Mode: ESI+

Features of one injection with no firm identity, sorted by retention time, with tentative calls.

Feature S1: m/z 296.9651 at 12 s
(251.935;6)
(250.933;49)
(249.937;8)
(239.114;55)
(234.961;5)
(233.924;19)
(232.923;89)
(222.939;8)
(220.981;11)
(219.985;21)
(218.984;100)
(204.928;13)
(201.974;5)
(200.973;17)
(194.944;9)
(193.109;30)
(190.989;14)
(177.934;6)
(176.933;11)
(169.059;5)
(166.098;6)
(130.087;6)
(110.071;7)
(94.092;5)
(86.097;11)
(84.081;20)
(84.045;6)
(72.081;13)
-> Reads as inorganic or metal-containing ion.

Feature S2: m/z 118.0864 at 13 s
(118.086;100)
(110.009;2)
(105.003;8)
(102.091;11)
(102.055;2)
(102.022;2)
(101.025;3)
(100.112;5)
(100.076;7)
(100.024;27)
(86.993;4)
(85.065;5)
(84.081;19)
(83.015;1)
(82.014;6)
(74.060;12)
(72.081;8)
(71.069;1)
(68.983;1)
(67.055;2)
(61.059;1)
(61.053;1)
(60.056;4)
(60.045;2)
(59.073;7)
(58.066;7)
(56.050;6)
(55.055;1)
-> Composition C5H12NO2+; not identified further.

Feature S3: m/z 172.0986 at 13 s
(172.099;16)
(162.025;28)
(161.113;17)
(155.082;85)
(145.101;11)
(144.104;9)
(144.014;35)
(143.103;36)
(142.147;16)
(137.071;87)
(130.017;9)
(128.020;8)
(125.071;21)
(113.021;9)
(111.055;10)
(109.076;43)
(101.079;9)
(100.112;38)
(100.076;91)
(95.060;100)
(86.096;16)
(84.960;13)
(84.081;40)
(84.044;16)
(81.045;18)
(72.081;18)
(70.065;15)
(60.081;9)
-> Fragments with one fitting formula: 109.076 C6H9N2+, 100.112 C6H14N+, 100.076 C5H10NO+, 95.060 C5H7N2+, 86.096 C5H12N+, 84.081 C5H10N+, 84.044 C4H6NO+, 72.081 C4H10N+, 70.065 C4H8N+, 60.081 C3H10N+. Possible markers: 86.096 (leucine or isoleucine immonium), 84.081 (lysine or pipecolate immonium), 84.044 (glutamate or glutamine fragment).

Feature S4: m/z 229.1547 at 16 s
(229.155;100) C11H21N2O3+ (precursor)
(212.104;2)
(184.108;5)
(170.104;3)
(170.081;1) C8H12NO3+ loss of C3H9N
(166.098;5)
(155.045;2)
(153.077;1)
(143.090;1)
(142.086;17) C7H12NO2+ loss of C4H9NO
(124.076;2) C7H10NO+
(116.071;10) C5H10NO2+
(114.091;2) C6H12NO+
(114.066;12)
(113.082;1)
(100.076;14) C5H10NO+
(84.081;1) C5H10N+
(72.081;1) C4H10N+
(70.065;27) C4H8N+
(60.081;4) C3H10N+
(58.066;2) C3H8N+
-> Composition C11H21N2O3+; not identified further. A better scan would help confirm this.

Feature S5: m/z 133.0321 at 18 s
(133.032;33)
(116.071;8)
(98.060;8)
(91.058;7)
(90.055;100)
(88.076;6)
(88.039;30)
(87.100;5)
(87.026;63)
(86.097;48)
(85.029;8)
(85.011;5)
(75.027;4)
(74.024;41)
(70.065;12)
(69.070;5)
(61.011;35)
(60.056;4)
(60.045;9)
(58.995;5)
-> Mass differences fit CH2O2 to 87.026. Fragments with one fitting formula: 85.029 C4H5O2+, 69.070 C5H9+, 60.045 C2H6NO+.

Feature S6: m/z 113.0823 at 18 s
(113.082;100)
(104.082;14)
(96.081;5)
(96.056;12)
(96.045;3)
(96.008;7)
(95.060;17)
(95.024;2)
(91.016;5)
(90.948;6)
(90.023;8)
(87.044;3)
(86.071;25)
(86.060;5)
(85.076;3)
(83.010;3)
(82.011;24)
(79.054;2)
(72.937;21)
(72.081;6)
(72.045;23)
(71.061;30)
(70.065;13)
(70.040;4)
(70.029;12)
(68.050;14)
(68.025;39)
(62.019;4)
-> Likely formula C4H8N4 ([M+H]+, ion C4H9N4+).

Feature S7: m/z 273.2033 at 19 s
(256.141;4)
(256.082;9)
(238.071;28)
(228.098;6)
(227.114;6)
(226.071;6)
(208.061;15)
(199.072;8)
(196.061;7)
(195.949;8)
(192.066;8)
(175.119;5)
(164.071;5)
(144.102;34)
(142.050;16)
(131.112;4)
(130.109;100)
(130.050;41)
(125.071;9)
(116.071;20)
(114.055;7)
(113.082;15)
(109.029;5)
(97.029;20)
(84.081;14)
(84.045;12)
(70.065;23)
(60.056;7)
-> Fragments with one fitting formula: 113.082 C4H9N4+, 84.081 C5H10N+, 70.065 C4H8N+. Possible markers: 70.065 (proline immonium).

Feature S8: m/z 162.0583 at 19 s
(162.058;67) C6H12NO2S+ (precursor)
(145.032;11) C6H9O2S+ loss of NH3
(120.066;9)
(120.012;45) C3H6NO2S+ loss of C3H6
(117.056;5)
(116.053;100) C5H10NS+ loss of CH2O2
(102.055;6) C4H8NO2+ loss of C2H4S
(97.028;4) C5H5O2+ loss of CH7NS
(91.039;7)
(88.039;6) C3H6NO2+ loss of C3H6S
(85.029;13) C4H5O2+ loss of C2H7NS
(84.960;7)
(74.060;7) C3H8NO+ loss of C3H4OS
(74.006;11) C2H4NS+ loss of C4H8O2
(73.029;6) C3H5O2+ loss of C3H7NS
(73.011;6) C3H5S+ loss of C3H7NO2
(61.029;15) C2H5O2+
-> [M+H]+ of C6H11NO2S; best candidate, uncertain: S-allyl-L-cysteine, C=CCSCC(N)C(=O)O.
Structure candidates for C6H11NO2S [M+H]+, most likely first: S-allyl-L-cysteine, C=CCSCC(N)C(=O)O 56%; 6-methylthiomorpholine-3-carboxylic acid, CC1CNC(C(=O)O)CS1 5%; 5-methylthiomorpholine-3-carboxylic acid, CC1CSCC(C(=O)O)N1 3%; not listed 36%

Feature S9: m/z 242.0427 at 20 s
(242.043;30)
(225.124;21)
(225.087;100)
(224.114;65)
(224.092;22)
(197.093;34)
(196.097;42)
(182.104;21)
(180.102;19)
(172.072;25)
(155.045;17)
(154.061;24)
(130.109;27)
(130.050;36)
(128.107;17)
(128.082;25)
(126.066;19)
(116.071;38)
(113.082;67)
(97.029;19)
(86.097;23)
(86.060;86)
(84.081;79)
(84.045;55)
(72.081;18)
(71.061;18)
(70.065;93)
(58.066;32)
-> Ion formula probably C8H13KNO5+.

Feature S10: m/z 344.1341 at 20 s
(327.127;17)
(326.123;100) C15H20NO7+ loss of H2O
(309.117;14)
(308.113;70) C15H18NO6+ loss of 2 H2O
(298.128;8) C14H20NO6+ loss of CH2O2
(281.122;10)
(280.118;54) C14H18NO5+ loss of CH2O2 + H2O
(262.107;7) C14H16NO4+ loss of CH6O4
(260.092;15) C14H14NO4+ loss of CH8O4
(194.082;20) C10H12NO3+
(182.082;38) C9H12NO3+
(175.119;6)
(165.055;49) C9H9O3+
(161.068;6)
(148.076;43) C9H10NO+
(147.044;13) C9H7O2+
(144.066;11) C6H10NO3+
(136.076;39) C8H10NO+
(129.103;9)
(127.039;16) C6H7O3+
(123.044;16) C7H7O2+
(119.049;9) C8H7O+
(107.049;12) C7H7O+
(97.028;15) C5H5O2+
(85.028;9) C4H5O2+
(84.081;11) C5H10N+
(70.065;12) C4H8N+
(69.034;10) C4H5O+
-> Likely N-Fructosyl tyrosine, O=C(O)C(Cc1ccc(O)cc1)NCC1(O)OC(CO)C(O)C1O or a close isomer (C15H21NO8, [M+H]+). Likely class: Carboxylic acids and derivatives.
Structure candidates for C15H21NO8 [M+H]+, most likely first: N-(1-deoxy-fructopyranos-1-yl)-tyrosine betaine, O=C(O)C(Cc1ccc(O)cc1)NCC1(O)OCC(O)C(O)C1O 18%; N-Fructosyl tyrosine, O=C(O)C(Cc1ccc(O)cc1)NCC1(O)OC(CO)C(O)C1O 17%; O=C(O)C(Cc1ccc(O)cc1)NCC(=O)C(O)C(O)C(O)CO 3%; not listed 62%

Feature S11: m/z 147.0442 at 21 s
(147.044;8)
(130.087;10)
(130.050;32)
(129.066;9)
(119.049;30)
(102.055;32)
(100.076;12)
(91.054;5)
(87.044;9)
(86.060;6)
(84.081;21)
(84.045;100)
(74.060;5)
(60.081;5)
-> Mass differences fit CO to 119.049. Fragments with one fitting formula: 100.076 C5H10NO+, 91.054 C7H7+, 86.060 C4H8NO+, 84.081 C5H10N+, 84.045 C4H6NO+. Possible markers: 84.081 (lysine or pipecolate immonium), 84.045 (glutamate or glutamine fragment).

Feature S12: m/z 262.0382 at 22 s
(262.038;9) C9H12NO6S+ (precursor)
(217.036;7)
(216.033;77) C8H10NO4S+ loss of CH2O2
(182.082;5) C9H12NO3+ loss of SO3
(165.055;10) C9H9O3+ loss of H3NO3S
(148.061;5) C5H10NO4+
(147.044;6)
(137.079;9)
(136.076;100) C8H10NO+ tyrosine immonium
(123.044;5) C7H7O2+
(119.049;9) C8H7O+
(86.096;28)
(85.028;4) C4H5O2+
(84.081;5) C5H10N+
-> Likely tyrosine O-sulfate, NC(Cc1ccc(OS(=O)(=O)O)cc1)C(=O)O (C9H11NO6S, [M+H]+).
Structure candidates for C9H11NO6S [M+H]+, most likely first: tyrosine O-sulfate, NC(Cc1ccc(OS(=O)(=O)O)cc1)C(=O)O 73%; N-sulfotyrosine, O=C(O)C(Cc1ccc(O)cc1)NS(=O)(=O)O 5%; not listed 22%

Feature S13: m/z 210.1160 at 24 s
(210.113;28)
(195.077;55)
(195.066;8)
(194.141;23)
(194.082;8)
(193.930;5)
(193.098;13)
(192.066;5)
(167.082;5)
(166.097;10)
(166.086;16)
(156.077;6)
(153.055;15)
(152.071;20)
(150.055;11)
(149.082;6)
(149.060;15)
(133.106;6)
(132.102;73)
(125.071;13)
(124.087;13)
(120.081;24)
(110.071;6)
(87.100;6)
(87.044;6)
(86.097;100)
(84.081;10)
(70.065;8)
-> Fragments with one fitting formula: 132.102 C6H14NO2+, 86.097 C5H12N+. Possible markers: 86.097 (leucine or isoleucine immonium).

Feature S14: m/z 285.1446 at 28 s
(285.145;100) C13H21N2O5+ (precursor)
(271.124;2)
(270.121;16) C12H18N2O5+•
(269.113;11) C12H17N2O5+ loss of CH4
(267.134;1) C13H19N2O4+ loss of H2O
(242.085;2)
(241.082;18) C10H13N2O5+ loss of C3H8
(239.102;2) C11H15N2O4+ loss of C2H6O
(227.135;1)
(226.131;14) C11H18N2O3+•
(215.139;11) C10H19N2O3+ loss of C3H2O2
(211.108;7) C10H15N2O3+ loss of C3H6O2
(198.096;3)
(197.093;31) C9H13N2O3+ loss of C4H8O2
(195.150;1) C11H19N2O+ loss of C2H2O4
(195.113;2) C10H15N2O2+ loss of C3H6O3
(187.108;1) C8H15N2O3+ loss of C5H6O2
(169.097;4) C8H13N2O2+
(153.041;2)
(141.103;5) C7H13N2O+
(140.071;6) C7H10NO2+
(116.071;5) C5H10NO2+
(113.964;1)
(112.076;8) C6H10NO+
(86.096;2) C5H12N+
(84.081;3) C5H10N+
(72.081;3) C4H10N+
(70.065;16) C4H8N+
-> Likely Palythene, CC=CN=C1CC(O)(CO)CC(NCC(=O)O)=C1OC (C13H20N2O5, [M+H]+).
Structure candidates for C13H20N2O5 [M+H]+, most likely first: Palythene, CC=CN=C1CC(O)(CO)CC(NCC(=O)O)=C1OC 72%; COC1=C(NCC(=O)O)CCCCCC1=NCC(=O)O 4%; not listed 24%

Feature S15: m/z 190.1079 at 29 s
(190.108;7) C8H16NO4+ (precursor)
(172.097;9) C8H14NO3+ loss of H2O
(161.079;5)
(160.076;100)
(154.086;7) C8H12NO2+ loss of 2 H2O
(148.097;12) C6H14NO3+ loss of C2H2O
(148.076;17)
(144.139;19)
(144.102;68) C7H14NO2+ loss of CH2O2
(144.066;7) C6H10NO3+ loss of C2H6O
(130.086;9) C6H12NO2+ loss of C2H4O2
(130.050;21) C5H8NO3+ loss of C3H8O
(126.128;5)
(120.081;5)
(118.086;11) C5H12NO2+ loss of C3H4O2
(102.091;34) C5H12NO+ loss of C3H4O3
(102.055;7) C4H8NO2+ loss of C4H8O2
(90.055;5) C3H8NO2+
(86.097;13) C5H12N+
(86.060;5) C4H8NO+
(85.065;27) C5H9O+
(84.081;25) C5H10N+
(84.044;7) C4H6NO+
(74.060;6) C3H8NO+
(72.081;9) C4H10N+
(70.065;6) C4H8N+
(60.045;9) C2H6NO+
-> Composition C8H16NO4+; not identified further. Likely class: Carboxylic acids and derivatives.

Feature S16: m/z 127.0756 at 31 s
(127.076;24) C7H11O2+ (precursor)
(110.024;10)
(109.065;10) C7H9O+ loss of H2O
(100.024;5)
(98.984;7)
(84.960;6)
(84.044;5)
(82.073;7)
(82.065;5)
(81.070;100) C6H9+ loss of CH2O2
-> Likely formula C7H10O2 ([M+H]+, ion C7H11O2+).

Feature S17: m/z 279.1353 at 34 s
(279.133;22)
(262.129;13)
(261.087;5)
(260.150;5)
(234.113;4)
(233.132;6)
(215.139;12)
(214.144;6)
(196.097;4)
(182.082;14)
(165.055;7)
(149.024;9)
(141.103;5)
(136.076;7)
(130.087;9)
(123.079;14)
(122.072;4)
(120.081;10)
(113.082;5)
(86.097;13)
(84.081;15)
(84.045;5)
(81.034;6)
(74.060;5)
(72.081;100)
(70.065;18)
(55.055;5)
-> Candidate ion formulas, none certain: C15H15N6+ (score 0.22, explains 46%). Fragments with one fitting formula: 141.103 C7H13N2O+, 136.076 C8H10NO+, 130.087 C6H12NO2+, 120.081 C8H10N+, 113.082 C4H9N4+, 86.097 C5H12N+, 84.081 C5H10N+, 81.034 C5H5O+, 74.060 C3H8NO+, 72.081 C4H10N+, 70.065 C4H8N+. Possible markers: 84.081 (lysine or pipecolate immonium), 70.065 (proline immonium).

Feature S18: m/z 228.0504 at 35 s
(228.050;62) C9H10NO6+ (precursor)
(210.096;7)
(209.092;32)
(200.056;17) C8H10NO5+ loss of CO
(186.040;8) C7H8NO5+ loss of C2H2O
(182.045;25) C8H8NO4+ loss of CH2O2
(181.097;22)
(168.029;8) C7H6NO4+ loss of C2H4O2
(156.066;7) C7H10NO3+ loss of C2O3
(154.050;38) C7H8NO3+ loss of C2H2O3
(142.087;7)
(140.043;6)
(139.039;83) C7H7O3+ loss of C2H3NO3
(138.055;19) C7H8NO2+ loss of C2H2O4
(126.055;5) C6H8NO2+
(124.039;6) C6H6NO2+
(116.071;13)
(114.055;10) C5H8NO2+
(111.044;9) C6H7O2+
(110.060;8) C6H8NO+
(96.045;6) C5H6NO+
(86.097;8)
(84.081;7)
(84.045;38) C4H6NO+
(74.024;8) C2H4NO2+
(72.081;5)
(70.065;100)
-> Ion formula probably C9H10NO6+.

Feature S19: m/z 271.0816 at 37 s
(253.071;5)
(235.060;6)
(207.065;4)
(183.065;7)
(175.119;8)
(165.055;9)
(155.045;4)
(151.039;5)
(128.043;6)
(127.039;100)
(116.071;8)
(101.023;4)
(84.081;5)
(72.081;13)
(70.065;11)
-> Fragments with one fitting formula: 127.039 C6H7O3+, 116.071 C5H10NO2+, 84.081 C5H10N+, 70.065 C4H8N+.
